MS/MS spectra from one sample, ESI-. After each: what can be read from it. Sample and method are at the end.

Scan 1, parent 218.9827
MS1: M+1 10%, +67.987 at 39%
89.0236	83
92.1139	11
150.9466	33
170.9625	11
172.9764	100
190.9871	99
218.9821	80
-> Reads as inorganic or metal-containing ion. Confidence 0.80. tR 17.5 min. Energy setting: 25.

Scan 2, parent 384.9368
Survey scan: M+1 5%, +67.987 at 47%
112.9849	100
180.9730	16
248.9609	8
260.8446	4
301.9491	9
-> Likely salt cluster ion: C6O6F9Na2-. Confidence 0.96. tR 17.5 min. Energy setting: 25.

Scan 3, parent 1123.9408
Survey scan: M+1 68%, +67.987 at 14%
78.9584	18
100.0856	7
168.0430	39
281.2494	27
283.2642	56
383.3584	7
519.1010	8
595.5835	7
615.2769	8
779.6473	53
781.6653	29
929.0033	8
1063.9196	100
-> Losses from the precursor: C2H4O2 to 1063.9196. Ion formula probably C66H128N2O9P-. Confidence 0.67. tR 17.5 min. Energy setting: 25.
Ranked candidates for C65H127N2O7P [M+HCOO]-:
- CCCCCCCCC=CCCCCCCCCCCCCCC(=O)NC(COP(=O)([O-])OCC[N+](C)(C)C)C(C=CCCCCCCCCCCCCC)OC(=O)CCCCCCCCCCCCCCCCC: 11%
- CCCCCCCCC=CCCCCCCCCCCCCCCCC(=O)NC(COP(=O)([O-])OCC[N+](C)(C)C)C(C=CCCCCCCCCCCC)OC(=O)CCCCCCCCCCCCCCCCC: 8%
- none of these: 81%

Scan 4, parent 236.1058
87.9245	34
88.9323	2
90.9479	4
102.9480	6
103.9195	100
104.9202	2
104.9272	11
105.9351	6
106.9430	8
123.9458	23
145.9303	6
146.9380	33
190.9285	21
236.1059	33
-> Reads as inorganic or metal-containing ion. Confidence 0.80. The spectrum may be mixed. tR 17.6 min. Energy setting: 25.

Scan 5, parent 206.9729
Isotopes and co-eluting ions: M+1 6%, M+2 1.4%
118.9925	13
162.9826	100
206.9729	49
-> Reads as inorganic or metal-containing ion. A better scan would help confirm this. Confidence 0.78. tR 17.5 min. Energy setting: 25.

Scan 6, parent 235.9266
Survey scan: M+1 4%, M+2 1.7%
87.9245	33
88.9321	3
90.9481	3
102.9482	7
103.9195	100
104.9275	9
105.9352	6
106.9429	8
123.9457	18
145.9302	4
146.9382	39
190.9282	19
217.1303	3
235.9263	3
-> Reads as inorganic or metal-containing ion. Confidence 0.80. tR 17.5 min. Energy setting: 25.

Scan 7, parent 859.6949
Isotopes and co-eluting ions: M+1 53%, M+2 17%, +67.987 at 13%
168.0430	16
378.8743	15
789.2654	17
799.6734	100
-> Losses from the precursor: C2H4O2 to 799.6734. Ion C48H96N2O8P-, likely [M+CH3COO]- of C46H93N2O6P; structure open. Confidence 0.81. tR 17.5 min. Energy setting: 25.

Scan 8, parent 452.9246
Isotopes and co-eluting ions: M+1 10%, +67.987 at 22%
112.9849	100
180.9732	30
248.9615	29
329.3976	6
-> Reads as inorganic or metal-containing ion. Confidence 0.80. tR 17.5 min. Energy setting: 25.

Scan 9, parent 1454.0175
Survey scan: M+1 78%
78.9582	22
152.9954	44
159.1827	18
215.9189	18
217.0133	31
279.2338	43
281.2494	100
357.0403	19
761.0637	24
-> Ion C81H147O17P2-, likely [M-H]- of C81H148O17P2; structure open. Confidence 0.73. tR 17.6 min. Energy setting: 25.

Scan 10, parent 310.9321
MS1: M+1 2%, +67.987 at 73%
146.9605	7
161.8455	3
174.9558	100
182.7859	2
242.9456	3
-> Reads as inorganic or metal-containing ion. Confidence 0.80. tR 17.5 min. Energy setting: 25.

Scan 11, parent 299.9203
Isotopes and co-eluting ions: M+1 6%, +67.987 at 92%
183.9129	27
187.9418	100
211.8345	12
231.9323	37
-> Reads as inorganic or metal-containing ion. Confidence 0.80. tR 17.5 min. Energy setting: 25.

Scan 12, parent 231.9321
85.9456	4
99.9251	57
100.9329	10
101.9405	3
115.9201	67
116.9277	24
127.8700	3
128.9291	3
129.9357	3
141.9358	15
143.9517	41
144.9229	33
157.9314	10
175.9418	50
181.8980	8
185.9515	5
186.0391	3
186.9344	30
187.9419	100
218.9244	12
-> Reads as inorganic or metal-containing ion. Confidence 0.80. tR 17.5 min. Energy setting: 25.

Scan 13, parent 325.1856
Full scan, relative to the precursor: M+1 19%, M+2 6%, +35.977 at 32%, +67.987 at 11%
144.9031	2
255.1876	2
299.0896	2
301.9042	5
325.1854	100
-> Ion formula probably C18H29O3S-. A better scan would help confirm this. tR 17.5 min. Energy setting: 25.

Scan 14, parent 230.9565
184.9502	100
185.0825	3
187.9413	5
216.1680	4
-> Reads as inorganic or metal-containing ion. A better scan would help confirm this. Confidence 0.78. tR 17.5 min. Energy setting: 25.

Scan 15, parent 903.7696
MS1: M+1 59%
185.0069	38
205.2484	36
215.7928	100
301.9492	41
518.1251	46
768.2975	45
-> Ion formula probably C56H103O8-. Some main peaks are unassigned, so the spectrum may be mixed. tR 17.5 min. Energy setting: 25.

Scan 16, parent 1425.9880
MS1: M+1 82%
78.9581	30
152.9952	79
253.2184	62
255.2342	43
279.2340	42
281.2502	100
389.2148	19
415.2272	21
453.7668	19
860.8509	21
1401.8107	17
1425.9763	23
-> Ion formula probably C79H143O17P2-. Confidence 0.69. tR 17.4 min. Energy setting: 25.

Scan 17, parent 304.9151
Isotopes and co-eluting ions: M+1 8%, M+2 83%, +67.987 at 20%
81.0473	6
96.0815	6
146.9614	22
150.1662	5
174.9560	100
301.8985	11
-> Reads as inorganic or metal-containing ion. Confidence 0.65. tR 17.5 min. Energy setting: 25.

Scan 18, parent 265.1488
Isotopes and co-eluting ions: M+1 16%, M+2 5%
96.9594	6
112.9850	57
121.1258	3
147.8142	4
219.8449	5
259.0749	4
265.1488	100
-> Ion formula probably C12H25O4S-. tR 17.4 min. Energy setting: 25.

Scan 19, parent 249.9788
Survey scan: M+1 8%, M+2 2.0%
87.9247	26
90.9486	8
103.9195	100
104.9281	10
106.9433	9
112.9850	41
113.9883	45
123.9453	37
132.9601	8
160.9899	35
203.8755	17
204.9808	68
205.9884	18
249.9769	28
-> Reads as inorganic or metal-containing ion. Confidence 0.80. tR 17.5 min. Energy setting: 25.

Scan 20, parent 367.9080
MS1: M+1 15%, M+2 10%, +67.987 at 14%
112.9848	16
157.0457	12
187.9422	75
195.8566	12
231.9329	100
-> Reads as inorganic or metal-containing ion. Confidence 0.80. tR 17.5 min. Energy setting: 25.

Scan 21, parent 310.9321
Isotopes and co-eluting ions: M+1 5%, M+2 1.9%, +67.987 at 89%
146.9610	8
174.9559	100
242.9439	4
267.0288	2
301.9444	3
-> Reads as inorganic or metal-containing ion. Confidence 0.80. tR 17.4 min. Energy setting: 25.

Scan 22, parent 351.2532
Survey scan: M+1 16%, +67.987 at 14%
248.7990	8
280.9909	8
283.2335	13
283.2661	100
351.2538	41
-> Ion formula probably C19H36NaO4-. This ion alone may not settle the call. Confidence 0.84. tR 17.5 min. Energy setting: 25.

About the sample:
Sample origin: Homo sapiens
MS platform: ABI Sciex 6600 TripleTOF
Material: Cultured cells
Genotype: wild type
Strain: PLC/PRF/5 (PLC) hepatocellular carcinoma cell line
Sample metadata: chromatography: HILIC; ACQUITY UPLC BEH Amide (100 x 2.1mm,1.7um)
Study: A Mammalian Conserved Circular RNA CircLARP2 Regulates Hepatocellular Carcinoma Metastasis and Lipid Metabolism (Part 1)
